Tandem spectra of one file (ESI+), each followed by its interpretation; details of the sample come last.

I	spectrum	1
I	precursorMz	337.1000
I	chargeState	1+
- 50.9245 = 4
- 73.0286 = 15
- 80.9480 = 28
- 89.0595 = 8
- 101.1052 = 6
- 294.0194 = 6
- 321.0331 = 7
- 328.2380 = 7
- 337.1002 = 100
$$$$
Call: By mass alone: 89.0595 C4H9O2+, 73.0286 C3H5O2+. Commonly read as 89.0595 (polyethylene glycol unit), though other structures fit. RT = 4.4 min

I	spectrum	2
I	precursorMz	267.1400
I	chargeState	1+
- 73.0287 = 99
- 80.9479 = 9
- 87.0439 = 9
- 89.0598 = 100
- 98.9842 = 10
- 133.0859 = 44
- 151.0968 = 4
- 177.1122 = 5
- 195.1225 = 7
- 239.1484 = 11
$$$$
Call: By mass alone: 89.0598 C4H9O2+, 87.0439 C4H7O2+, 73.0287 C3H5O2+. Commonly read as 89.0598 (polyethylene glycol unit), though other structures fit. RT = 4.5 min

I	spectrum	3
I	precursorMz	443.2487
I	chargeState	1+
- 57.0703 = 2
- 73.0287 = 100 (C3H5O2+)
- 80.9479 = 9
- 82.9453 = 2
- 87.0441 = 3
- 89.0597 = 91 (C4H9O2+)
- 117.0548 = 4 (C5H9O3+)
- 133.0859 = 50
- 177.1122 = 12 (C8H17O4+)
- 205.1082 = 2
$$$$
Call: Likely formula C19H38O11 ([M+H]+, ion C19H39O11+). Confidence 0.76. RT = 4.4 min.
Chance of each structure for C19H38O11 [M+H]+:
- O=COCCOCCOCCOCCOCCOCCOCCOCCOCCO (in silico), p=17%
- O=C(O)CCOCCOCCOCCOCCOCCOCCOCCOCCO, p=5%
- not listed, p=78%

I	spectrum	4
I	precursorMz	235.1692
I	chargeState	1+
- 57.0704 = 19 (C4H9+ from *C(C)(C)C)
- 80.9481 = 1
- 81.0337 = 1
- 87.0440 = 1
- 109.0282 = 2 (C6H5O2+)
- 123.0440 = 2 (C7H7O2+)
- 179.1066 = 23 (C11H15O2+ from *c1cc(C=O)cc(C(C)(C)C)c1O)
- 180.1103 = 1
- 235.1693 = 100 (C15H23O2+ (precursor))
$$$$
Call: [M+H]+ of C15H22O2, probably 3,5-Ditert-butyl-4-hydroxybenzaldehyde, CC(C)(C)c1cc(C=O)cc(C(C)(C)C)c1O. Confidence 0.88. RT = 4.4 min.
Chance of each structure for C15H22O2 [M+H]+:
- 3,5-Ditert-butyl-4-hydroxybenzaldehyde, CC(C)(C)c1cc(C=O)cc(C(C)(C)C)c1O, p=88%
- 3,5-Di-tert-butylsalicylaldehyde, CC(C)(C)c1cc(C=O)c(O)c(C(C)(C)C)c1, p=6%
- not listed, p=6%

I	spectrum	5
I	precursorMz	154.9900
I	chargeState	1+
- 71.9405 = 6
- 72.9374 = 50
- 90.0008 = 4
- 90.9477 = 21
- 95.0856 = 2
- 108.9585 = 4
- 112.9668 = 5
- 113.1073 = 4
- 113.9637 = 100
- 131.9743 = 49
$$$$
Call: Reads as inorganic or metal-containing ion. Confidence 0.80. RT = 4.4 min

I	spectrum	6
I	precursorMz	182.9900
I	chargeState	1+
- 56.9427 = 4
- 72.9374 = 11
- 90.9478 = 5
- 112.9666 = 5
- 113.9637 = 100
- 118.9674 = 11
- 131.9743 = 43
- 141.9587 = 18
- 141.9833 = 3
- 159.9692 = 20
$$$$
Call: Reads as inorganic or metal-containing ion. Confidence 0.80. RT = 4.5 min

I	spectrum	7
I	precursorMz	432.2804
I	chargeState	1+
- 80.9480 = 6
- 82.9451 = 2
- 87.0441 = 5 (C4H7O2+)
- 89.0598 = 100 (C4H9O2+ from *CCOCCO)
- 107.0701 = 1
- 133.0860 = 65
- 177.1124 = 16 (C8H17O4+ from *CCOCCOCCOCCO)
- 221.1382 = 2
- 371.2283 = 1
- 415.2541 = 12 (C18H39O10+ (loss of NH3))
$$$$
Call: [M+NH4]+ of C18H38O10, probably Nonaethylene glycol, OCCOCCOCCOCCOCCOCCOCCOCCOCCO. Likely class: Organooxygen compounds. Confidence 0.88. RT = 4.4 min.
Chance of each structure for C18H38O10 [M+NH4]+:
- Nonaethylene glycol, OCCOCCOCCOCCOCCOCCOCCOCCOCCO, p=88%
- not listed, p=12%

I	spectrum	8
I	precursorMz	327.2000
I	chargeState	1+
- 73.0286 = 16 (C3H5O2+)
- 80.9479 = 6
- 87.0440 = 7 (C4H7O2+)
- 89.0597 = 100 (C4H9O2+ from *CCOCCO)
- 90.0630 = 2
- 107.0701 = 2
- 133.0859 = 52
- 177.1121 = 12 (C8H17O4+ from *CCOCCOCCOCCO)
- 283.1746 = 14 (C12H27O7+ (loss of C2H4O))
- 327.1992 = 4 (C14H31O8+ (precursor))
$$$$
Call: [M+H]+ of C14H30O8, probably heptaethylene glycol, OCCOCCOCCOCCOCCOCCOCCO. Likely class: Organooxygen compounds. Confidence 0.74. RT = 4.4 min.
Chance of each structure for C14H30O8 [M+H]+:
- heptaethylene glycol, OCCOCCOCCOCCOCCOCCOCCO, p=74%
- not listed, p=26%

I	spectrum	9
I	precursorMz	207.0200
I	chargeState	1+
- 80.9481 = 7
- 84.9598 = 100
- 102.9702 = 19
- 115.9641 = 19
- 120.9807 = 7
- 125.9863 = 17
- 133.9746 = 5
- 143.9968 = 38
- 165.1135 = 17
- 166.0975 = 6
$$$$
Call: Probably not a sample metabolite as such: calcium adduct ion, CaC8H9NO3+. Confidence 0.66. RT = 4.4 min

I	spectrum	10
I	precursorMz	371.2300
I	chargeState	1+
- 73.0287 = 20 (C3H5O2+)
- 80.9480 = 4
- 87.0441 = 7 (C4H7O2+)
- 89.0597 = 100 (C4H9O2+)
- 107.0702 = 2
- 131.0701 = 2
- 133.0859 = 55
- 177.1122 = 12 (C8H17O4+)
- 327.2011 = 7 (C14H31O8+ (loss of C2H4O))
- 371.2287 = 2 (C16H35O9+ (precursor))
$$$$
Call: Likely Octaethylene glycol, OCCOCCOCCOCCOCCOCCOCCOCCO or a close isomer (C16H34O9, [M+H]+). Confidence 0.77. RT = 4.5 min.
Chance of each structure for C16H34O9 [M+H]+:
- Octaethylene glycol, OCCOCCOCCOCCOCCOCCOCCOCCO, p=46%
- not listed, p=54%

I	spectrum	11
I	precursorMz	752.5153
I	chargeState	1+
- 57.0704 = 54 (C4H9+ from *C(C)(C)C)
- 80.9479 = 7
- 87.0441 = 31 (C4H7O2+)
- 89.0598 = 100 (C4H9O2+ from *CCOCCO)
- 121.0648 = 18 (C8H9O+)
- 131.0701 = 10 (C6H11O3+)
- 133.0859 = 61
- 177.1118 = 23 (C8H17O4+ from *CCOCCOCCOCCO)
- 233.1897 = 11 (C16H25O+ from *CCOc1ccc(C(C)(C)CC(C)(C)C)cc1)
- 277.2155 = 38 (C18H29O2+ from *CCOCCOc1ccc(C(C)(C)CC(C)(C)C)cc1)
$$$$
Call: [M+NH4]+ of C38H70O13, probably CC(C)(C)CC(C)(C)c1ccc(OCCOCCOCCOCCOCCOCCOCCOCCOCCOCCOCCOCCO)cc1. Likely class: Benzene and substituted derivatives. Confidence 0.74. RT = 4.4 min.
Chance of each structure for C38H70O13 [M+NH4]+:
- CC(C)(C)CC(C)(C)c1ccc(OCCOCCOCCOCCOCCOCCOCCOCCOCCOCCOCCOCCO)cc1, p=74%
- CCCCCCCCc1ccc(OCCOCCOCCOCCOCCOCCOCCOCCOCCOCCOCCOCCO)cc1, p=4%
- not listed, p=22%

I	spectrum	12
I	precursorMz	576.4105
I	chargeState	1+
- 57.0704 = 40 (C4H9+)
- 73.0286 = 16 (C3H5O2+)
- 87.0440 = 14 (C4H7O2+)
- 89.0597 = 100 (C4H9O2+)
- 121.0650 = 21 (C8H9O+)
- 133.0859 = 66
- 165.0916 = 25 (C10H13O2+)
- 177.1117 = 20 (C8H17O4+)
- 233.1903 = 18 (C16H25O+)
- 277.2158 = 37 (C18H29O2+)
$$$$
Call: [M+NH4]+ of C30H54O9; best candidate, uncertain: Anapoe-X-114, CC(C)(C)CC(C)(C)c1ccc(OCCOCCOCCOCCOCCOCCOCCOCCO)cc1. Confidence 0.52. RT = 4.5 min.
Chance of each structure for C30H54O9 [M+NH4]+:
- Anapoe-X-114, CC(C)(C)CC(C)(C)c1ccc(OCCOCCOCCOCCOCCOCCOCCOCCO)cc1, p=52%
- CCCCCCCCc1ccc(OCCOCCOCCOCCOCCOCCOCCOCCO)cc1, p=11%
- not listed, p=37%

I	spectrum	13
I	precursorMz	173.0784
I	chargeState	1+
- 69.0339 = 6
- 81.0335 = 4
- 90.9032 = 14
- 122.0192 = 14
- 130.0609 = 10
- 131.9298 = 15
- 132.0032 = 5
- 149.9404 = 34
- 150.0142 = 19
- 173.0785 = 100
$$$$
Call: Tentative composition C6H14NaO4+. RT = 4.4 min

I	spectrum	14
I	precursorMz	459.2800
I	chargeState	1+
- 73.0287 = 13 (C3H5O2+)
- 80.9480 = 2
- 87.0441 = 8 (C4H7O2+)
- 89.0597 = 100 (C4H9O2+)
- 90.0633 = 2
- 107.0702 = 3
- 131.0698 = 2
- 133.0859 = 55
- 134.0893 = 3
- 177.1122 = 13 (C8H17O4+)
$$$$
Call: [M+H]+ of C20H42O11; best candidate, uncertain: decaethylene glycol, OCCOCCOCCOCCOCCOCCOCCOCCOCCOCCO. Likely class: Organooxygen compounds. Confidence 0.67. RT = 4.3 min.
Chance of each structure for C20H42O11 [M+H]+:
- decaethylene glycol, OCCOCCOCCOCCOCCOCCOCCOCCOCCOCCO, p=67%
- not listed, p=33%

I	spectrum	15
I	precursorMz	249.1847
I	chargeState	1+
- 57.0703 = 17 (C4H9+)
- 73.0286 = 6 (C3H5O2+)
- 80.9480 = 20
- 81.0702 = 3 (C6H9+)
- 124.0869 = 8
- 137.0597 = 12 (C8H9O2+)
- 162.0426 = 8
- 193.1223 = 64 (C12H17O2+ (loss of C4H8))
- 194.1263 = 3
- 249.1847 = 100 (C16H25O2+ (precursor))
$$$$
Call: [M+H]+ of C16H24O2; best candidate, uncertain: 3',5'-Bis(tert-butyl)-4'-hydroxyacetophenone, CC(=O)c1cc(C(C)(C)C)c(O)c(C(C)(C)C)c1. Confidence 0.57. RT = 4.4 min.
Chance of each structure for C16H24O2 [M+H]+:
- 3',5'-Bis(tert-butyl)-4'-hydroxyacetophenone, CC(=O)c1cc(C(C)(C)C)c(O)c(C(C)(C)C)c1, p=57%
- not listed, p=43%

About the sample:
MS platform: Q Exactive
Preparation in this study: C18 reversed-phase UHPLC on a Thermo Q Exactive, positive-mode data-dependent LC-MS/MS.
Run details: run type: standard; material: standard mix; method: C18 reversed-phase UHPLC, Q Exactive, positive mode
Dataset: EMP 500 Metabolomics
Tags: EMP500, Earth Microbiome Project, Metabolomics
